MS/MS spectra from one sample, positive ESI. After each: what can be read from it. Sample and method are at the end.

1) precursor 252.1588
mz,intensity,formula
55.055,5,C4H7+
69.070,12,C5H9+
79.054,4,
81.070,4,
83.049,5,C5H7O+
93.070,6,C7H9+
95.085,5,C7H11+
96.044,100,C5H6NO+
97.065,2,
97.101,5,C7H13+
121.101,4,C9H13+
139.112,7,C9H15O+
147.044,14,
157.122,4,C9H17O2+
161.060,17,
179.070,32,C10H11O3+
252.159,80,precursor
Interpretation: Likely formula C14H21NO3 ([M+H]+, ion C14H22NO3+). Confidence 0.85. Observed at 2.7 min.

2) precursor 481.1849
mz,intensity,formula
137.060,100,C8H9O2+
138.063,4,
161.060,3,
221.060,2,
265.086,12,C17H13O3+
271.096,3,
285.112,8,C17H17O4+
297.112,18,C18H17O4+
315.122,13,C18H19O5+
Interpretation: Ion formula probably C27H29O8+. Confidence 0.86. Observed at 2.7 min.

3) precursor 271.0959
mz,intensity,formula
59.894,6,
71.886,6,
84.919,6,
84.959,8,
91.054,9,C7H7+
107.049,7,C7H7O+
119.049,9,C8H7O+
124.110,6,
137.060,9,C8H9O2+
149.060,11,C9H9O2+
153.070,16,C12H9+
155.085,11,C12H11+
165.070,43,C13H9+
181.065,8,C13H9O+
182.139,8,
183.080,61,C13H11O+
184.083,7,
192.911,13,
193.064,15,C14H9O+
196.052,8,C13H8O2+•
211.075,58,C14H11O2+
212.080,7,
221.060,26,C15H9O2+
239.069,13,C15H11O3+
271.096,100,precursor
Interpretation: Tentatively COc1cc(C=Cc2ccc(O)c(C=O)c2)ccc1O or a related isomer (C16H14O4, [M+H]+). Confidence 0.50. Observed at 2.6 min.
Possible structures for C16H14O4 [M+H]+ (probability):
COc1cc(C=Cc2ccc(O)c(C=O)c2)ccc1O 17%
COc1cc(C=Cc2ccc(O)cc2)cc(C=O)c1O (in silico) 3%
not listed 80%

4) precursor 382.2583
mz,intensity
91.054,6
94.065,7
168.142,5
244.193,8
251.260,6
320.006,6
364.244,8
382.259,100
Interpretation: Ion formula C21H36NO5+; adduct and structure open. This scan alone may not settle the call. Observed at 2.7 min.

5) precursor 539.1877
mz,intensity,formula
175.036,72,C8H8NaO3+
176.040,2,
491.166,2,
539.188,100,precursor
Interpretation: Ion formula probably C27H32NaO10+. Confidence 0.67. Observed at 2.7 min.
Possible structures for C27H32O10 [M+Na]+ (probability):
COc1cc(C(O)C(CO)Oc2ccc(C(O)C(CO)c3ccc(O)c(OC)c3)cc2OC)ccc1O 29%
not listed 71%

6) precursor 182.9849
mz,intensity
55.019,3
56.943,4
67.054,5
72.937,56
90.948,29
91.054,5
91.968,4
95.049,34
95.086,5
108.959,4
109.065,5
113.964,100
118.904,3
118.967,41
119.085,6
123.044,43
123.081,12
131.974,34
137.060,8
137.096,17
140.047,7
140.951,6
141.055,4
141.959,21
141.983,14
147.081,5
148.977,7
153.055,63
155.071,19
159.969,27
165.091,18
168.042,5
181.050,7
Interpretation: Probably not a sample metabolite as such: iron adduct ion, FeC5H7N2O2+. This scan alone may not settle the call. Confidence 0.92. Observed at 2.6 min.

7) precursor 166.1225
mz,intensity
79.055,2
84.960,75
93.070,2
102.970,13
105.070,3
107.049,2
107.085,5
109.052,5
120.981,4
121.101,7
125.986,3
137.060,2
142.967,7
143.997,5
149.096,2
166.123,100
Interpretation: Ion formula probably C10H16NO+. Observed at 2.6 min.

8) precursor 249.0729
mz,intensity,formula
75.894,4,
84.960,6,
107.086,6,C8H11+
121.101,8,C9H13+
137.060,5,C8H9O2+
149.096,4,
159.081,11,
167.107,8,
176.044,45,C8H9NaO3+•
185.118,8,
189.091,6,
205.087,5,
207.065,5,C11H11O4+
218.055,10,C10H11NaO4+•
231.102,6,
249.073,100,precursor
Interpretation: Ion formula probably C11H14NaO5+. Confidence 0.79. Observed at 2.7 min.

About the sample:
MS platform: Q Exactive
Preparation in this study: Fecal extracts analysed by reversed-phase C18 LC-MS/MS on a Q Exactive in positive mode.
Run type: medium control
Study: ONR Primary - Rat - fecal
Keywords: ONR, Stool, metabolomics, sleep, GNPS
